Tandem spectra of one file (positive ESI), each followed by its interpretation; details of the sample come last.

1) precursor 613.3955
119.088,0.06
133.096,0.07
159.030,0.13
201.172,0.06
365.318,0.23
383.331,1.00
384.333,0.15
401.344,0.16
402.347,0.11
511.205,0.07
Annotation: The ion is C33H57O10+. This scan alone may not settle the call. It comes off at 289 s.
Assigned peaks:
m/z 159.030 C6H7O5+
m/z 383.331 C27H43O+
m/z 401.344 C27H45O2+
Possible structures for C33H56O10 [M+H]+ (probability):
0.15 cholestane-3,7,12,25-tetrol-3-glucuronide, CC(CCCC(C)(C)O)C1CCC2C3C(O)CC4CC(OC5OC(C(=O)O)C(O)C(O)C5O)CCC4(C)C3CC(O)C12C
0.85 something else

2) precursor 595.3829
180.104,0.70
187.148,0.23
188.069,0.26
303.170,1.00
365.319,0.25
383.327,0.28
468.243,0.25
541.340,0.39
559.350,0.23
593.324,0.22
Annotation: The ion is C33H55O9+. This scan alone may not settle the call. Much of the strong signal is not assigned to this ion. It comes off at 290 s.

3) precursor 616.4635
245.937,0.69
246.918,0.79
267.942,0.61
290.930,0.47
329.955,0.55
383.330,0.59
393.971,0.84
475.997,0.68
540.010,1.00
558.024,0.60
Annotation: The ion is C30H66NO11+. This scan alone may not settle the call. Much of the strong signal is not assigned to this ion. It comes off at 291 s.

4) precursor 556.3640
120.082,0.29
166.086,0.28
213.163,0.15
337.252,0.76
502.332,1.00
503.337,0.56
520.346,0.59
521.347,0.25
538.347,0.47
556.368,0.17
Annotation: Likely Phe-CA, CC(CCC(=O)NC(Cc1ccccc1)C(=O)O)C1CCC2C3C(O)CC4CC(O)CCC4(C)C3CC(O)C12C or a close isomer (C33H49NO6, [M+H]+). Likely class: Steroids and steroid derivatives. It comes off at 293 s.
Assigned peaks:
m/z 120.082 C8H10N+
m/z 166.086 C9H12NO2+
m/z 213.163 C16H21+
m/z 337.252 C24H33O+
m/z 502.332 C33H44NO3+ (loss of 3 H2O)
m/z 503.337 C30H47O6+ (loss of C3H3N)
m/z 520.346 C33H46NO4+ (loss of 2 H2O)
m/z 556.368 C33H50NO6+ (precursor)
Possible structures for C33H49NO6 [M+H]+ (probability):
0.41 Phe-CA, CC(CCC(=O)NC(Cc1ccccc1)C(=O)O)C1CCC2C3C(O)CC4CC(O)CCC4(C)C3CC(O)C12C
0.59 something else

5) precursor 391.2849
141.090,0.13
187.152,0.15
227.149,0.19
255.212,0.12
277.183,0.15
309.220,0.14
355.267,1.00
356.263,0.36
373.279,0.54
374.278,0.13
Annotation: The ion is C24H39O4+. It comes off at 293 s.

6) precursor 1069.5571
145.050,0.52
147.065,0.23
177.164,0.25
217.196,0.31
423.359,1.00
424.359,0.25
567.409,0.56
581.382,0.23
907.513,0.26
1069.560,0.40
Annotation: Ion formula probably C54H85O21+. It comes off at 294 s.

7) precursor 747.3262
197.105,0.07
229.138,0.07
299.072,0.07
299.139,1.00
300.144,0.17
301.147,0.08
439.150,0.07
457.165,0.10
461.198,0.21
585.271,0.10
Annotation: Ion formula probably C39H47N4O11+. This scan alone may not settle the call. It comes off at 294 s.
Assigned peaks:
m/z 299.139 C17H19N2O3+
m/z 439.150 C23H23N2O7+
m/z 457.165 C28H25O6+
m/z 585.271 C33H37N4O6+
Possible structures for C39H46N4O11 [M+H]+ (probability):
0.25 C=CC1=C(C)C(=Cc2[nH]c(Cc3[nH]c(C=C4NC(=O)C(C)=C4C=C)c(C)c3CCC(=O)OCC3OC(O)C(O)C(O)C3O)c(CCC(=O)O)c2C)NC1=O
0.05 C=CC1=C(C)C(=Cc2[nH]c(Cc3[nH]c(C=C4NC(=O)C(C)=C4C=C)c(C)c3CCC(=O)O)c(CCC(=O)OC3OC(CO)C(O)C(O)C3O)c2C)NC1=O
0.70 something else

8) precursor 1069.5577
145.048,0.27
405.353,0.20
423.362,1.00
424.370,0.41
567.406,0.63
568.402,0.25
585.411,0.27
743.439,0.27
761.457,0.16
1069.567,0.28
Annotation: Tentatively Soyasaponin bg, CC1=C(O)C(=O)CC(OC2CC(C)(C)CC3C4=CCC5C6(C)CCC(OC7OC(C(=O)O)C(O)C(O)C7OC7OC(CO)C(O)C(O)C7OC7OC(C)C(O)C(O)C7O)C(C)(CO)C6CCC5(C)C4(C)CCC23C)O1 or a related isomer (C54H84O21, [M+H]+). This scan alone may not settle the call. It comes off at 295 s.
Assigned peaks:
m/z 405.353 C30H45+
m/z 423.362 C30H47O+
m/z 761.457 C35H69O17+
m/z 1069.567 C54H85O21+ (precursor)
Possible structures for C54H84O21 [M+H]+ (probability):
0.59 Soyasaponin bg, CC1=C(O)C(=O)CC(OC2CC(C)(C)CC3C4=CCC5C6(C)CCC(OC7OC(C(=O)O)C(O)C(O)C7OC7OC(CO)C(O)C(O)C7OC7OC(C)C(O)C(O)C7O)C(C)(CO)C6CCC5(C)C4(C)CCC23C)O1
0.41 something else

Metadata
Species: Homo sapiens
MS platform: impact
Study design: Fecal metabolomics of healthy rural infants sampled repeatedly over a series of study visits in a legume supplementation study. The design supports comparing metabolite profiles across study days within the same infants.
Time: day 18
Method: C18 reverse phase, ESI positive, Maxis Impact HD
Material: feces
Extract: ethanol-water (9:1)
Clinical group: healthy
Study: Malawi Legume Study
Keywords: Stool, metabolomics
Accession: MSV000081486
